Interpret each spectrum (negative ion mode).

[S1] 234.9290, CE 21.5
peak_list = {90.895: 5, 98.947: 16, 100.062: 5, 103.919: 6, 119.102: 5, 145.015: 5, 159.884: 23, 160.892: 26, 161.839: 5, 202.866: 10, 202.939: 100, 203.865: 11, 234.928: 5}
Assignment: Likely inorganic or metal-containing ion. (p = 0.80). It comes off at 30.6 min.

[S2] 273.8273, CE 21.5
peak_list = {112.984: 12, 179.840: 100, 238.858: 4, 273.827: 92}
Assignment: Likely inorganic or metal-containing ion. This scan alone may not settle the call. (p = 0.78). It comes off at 30.5 min.

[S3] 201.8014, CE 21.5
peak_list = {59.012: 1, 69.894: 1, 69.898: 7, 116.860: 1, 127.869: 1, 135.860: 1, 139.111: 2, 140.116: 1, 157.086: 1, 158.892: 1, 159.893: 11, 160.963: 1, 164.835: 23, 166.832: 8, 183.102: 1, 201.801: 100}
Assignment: Likely inorganic or metal-containing ion. (p = 0.80). It comes off at 30.5 min.

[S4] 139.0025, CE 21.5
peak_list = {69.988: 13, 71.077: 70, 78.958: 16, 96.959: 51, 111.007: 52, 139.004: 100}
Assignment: Best ion formula, uncertain: C6H3O4-. It comes off at 30.6 min.

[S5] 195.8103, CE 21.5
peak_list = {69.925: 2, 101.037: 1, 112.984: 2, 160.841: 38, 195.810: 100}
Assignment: Likely inorganic or metal-containing ion. (p = 0.65). It comes off at 30.6 min.

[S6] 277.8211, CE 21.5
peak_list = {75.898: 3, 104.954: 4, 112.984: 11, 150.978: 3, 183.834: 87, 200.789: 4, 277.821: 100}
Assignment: Likely inorganic or metal-containing ion. (p = 0.65). It comes off at 30.7 min.

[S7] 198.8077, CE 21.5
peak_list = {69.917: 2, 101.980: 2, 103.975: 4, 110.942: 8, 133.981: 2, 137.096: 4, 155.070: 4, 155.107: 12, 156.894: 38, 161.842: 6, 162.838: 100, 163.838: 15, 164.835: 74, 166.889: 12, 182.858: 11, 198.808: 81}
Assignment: Likely inorganic or metal-containing ion. (p = 0.80) The spectrum may be mixed. It comes off at 30.6 min.

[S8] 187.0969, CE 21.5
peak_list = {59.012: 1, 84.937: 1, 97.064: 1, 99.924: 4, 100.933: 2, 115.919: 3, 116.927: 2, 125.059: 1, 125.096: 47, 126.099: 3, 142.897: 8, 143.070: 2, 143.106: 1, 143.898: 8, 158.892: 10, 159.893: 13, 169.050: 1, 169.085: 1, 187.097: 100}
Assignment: Likely inorganic or metal-containing ion. This scan alone may not settle the call. (p = 0.78). It comes off at 30.7 min.

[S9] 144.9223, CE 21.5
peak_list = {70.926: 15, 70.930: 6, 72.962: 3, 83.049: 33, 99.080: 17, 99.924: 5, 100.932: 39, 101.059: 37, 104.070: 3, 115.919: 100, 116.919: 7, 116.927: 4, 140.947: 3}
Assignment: Likely inorganic or metal-containing ion. (p = 0.80). It comes off at 30.6 min.

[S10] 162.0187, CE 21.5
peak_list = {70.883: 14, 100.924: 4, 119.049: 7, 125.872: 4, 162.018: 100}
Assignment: Likely inorganic or metal-containing ion. (p = 0.80). It comes off at 30.7 min.

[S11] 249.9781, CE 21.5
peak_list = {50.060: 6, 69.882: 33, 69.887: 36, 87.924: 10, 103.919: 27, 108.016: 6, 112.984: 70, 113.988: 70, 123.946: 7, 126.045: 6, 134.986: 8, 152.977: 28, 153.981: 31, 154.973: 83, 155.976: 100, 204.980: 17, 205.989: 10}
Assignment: Likely inorganic or metal-containing ion. (p = 0.80) The spectrum may be mixed. It comes off at 30.7 min.

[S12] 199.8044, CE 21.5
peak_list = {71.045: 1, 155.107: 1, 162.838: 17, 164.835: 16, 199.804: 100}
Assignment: Likely inorganic or metal-containing ion. This scan alone may not settle the call. (p = 0.78). It comes off at 30.6 min.

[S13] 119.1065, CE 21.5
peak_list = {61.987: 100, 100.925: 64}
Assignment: Likely inorganic or metal-containing ion. This scan alone may not settle the call. (p = 0.78) The spectrum may be mixed. It comes off at 30.7 min.

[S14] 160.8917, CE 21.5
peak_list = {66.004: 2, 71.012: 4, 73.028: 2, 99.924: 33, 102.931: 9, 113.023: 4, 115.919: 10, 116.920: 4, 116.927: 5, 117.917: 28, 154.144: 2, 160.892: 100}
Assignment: Likely inorganic or metal-containing ion. (p = 0.80) The spectrum may be mixed. It comes off at 30.7 min.

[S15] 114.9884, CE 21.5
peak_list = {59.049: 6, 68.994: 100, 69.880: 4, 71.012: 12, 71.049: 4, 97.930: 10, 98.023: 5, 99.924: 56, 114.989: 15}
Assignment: Likely inorganic or metal-containing ion. This scan alone may not settle the call. (p = 0.78) The spectrum may be mixed. It comes off at 30.7 min.

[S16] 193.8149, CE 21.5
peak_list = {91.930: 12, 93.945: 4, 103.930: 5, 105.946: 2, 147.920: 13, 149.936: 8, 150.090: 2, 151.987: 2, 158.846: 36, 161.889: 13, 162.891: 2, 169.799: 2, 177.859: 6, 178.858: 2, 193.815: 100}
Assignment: Likely inorganic or metal-containing ion. (p = 0.80) The spectrum may be mixed. It comes off at 30.7 min.

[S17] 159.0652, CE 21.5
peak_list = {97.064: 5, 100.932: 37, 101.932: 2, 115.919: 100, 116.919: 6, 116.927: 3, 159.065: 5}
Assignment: Likely inorganic or metal-containing ion. (p = 0.80) The spectrum may be mixed. It comes off at 30.6 min.

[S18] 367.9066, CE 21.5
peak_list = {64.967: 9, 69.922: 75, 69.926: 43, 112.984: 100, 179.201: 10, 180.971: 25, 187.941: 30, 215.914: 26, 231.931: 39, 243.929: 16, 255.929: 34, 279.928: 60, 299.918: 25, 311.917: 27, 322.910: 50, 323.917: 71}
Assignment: Likely inorganic or metal-containing ion. (p = 0.80). It comes off at 30.6 min.

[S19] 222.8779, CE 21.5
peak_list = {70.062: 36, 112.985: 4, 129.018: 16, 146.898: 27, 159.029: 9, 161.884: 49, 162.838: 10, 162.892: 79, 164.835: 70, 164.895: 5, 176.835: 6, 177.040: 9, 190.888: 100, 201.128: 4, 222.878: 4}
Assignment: Likely inorganic or metal-containing ion. (p = 0.80). It comes off at 30.7 min.

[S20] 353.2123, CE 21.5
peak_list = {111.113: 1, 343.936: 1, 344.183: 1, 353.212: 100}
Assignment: Best ion formula, uncertain: C23H29O3-. This scan alone may not settle the call. It comes off at 30.5 min.

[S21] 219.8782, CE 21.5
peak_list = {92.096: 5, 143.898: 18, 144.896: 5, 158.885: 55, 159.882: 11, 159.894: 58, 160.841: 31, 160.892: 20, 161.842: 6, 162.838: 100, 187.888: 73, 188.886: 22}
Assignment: Likely inorganic or metal-containing ion. (p = 0.80). It comes off at 30.7 min.

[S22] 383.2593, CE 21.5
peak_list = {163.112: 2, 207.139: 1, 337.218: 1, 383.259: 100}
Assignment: C25H35O3-; most likely C25H36O3 as [M-H]-. No structure assigned. Class: Benzene and substituted derivatives. (p = 0.99). It comes off at 30.6 min.
Assigned peaks: 383.259 C25H35O3- (precursor); 337.218 C23H29O2- (C2H6O lost); 207.139 C13H19O2- (C12H16O lost)

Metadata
Sample origin: Solanum lycopersicum
Mass spectrometer: Thermo Q Exactive Plus Orbitrap
Strain: Moneymaker
Material: roots
Treatment: hypoxia (48 h waterlogging)
Extract: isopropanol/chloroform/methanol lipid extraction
Method: C30 reversed phase, negative mode
This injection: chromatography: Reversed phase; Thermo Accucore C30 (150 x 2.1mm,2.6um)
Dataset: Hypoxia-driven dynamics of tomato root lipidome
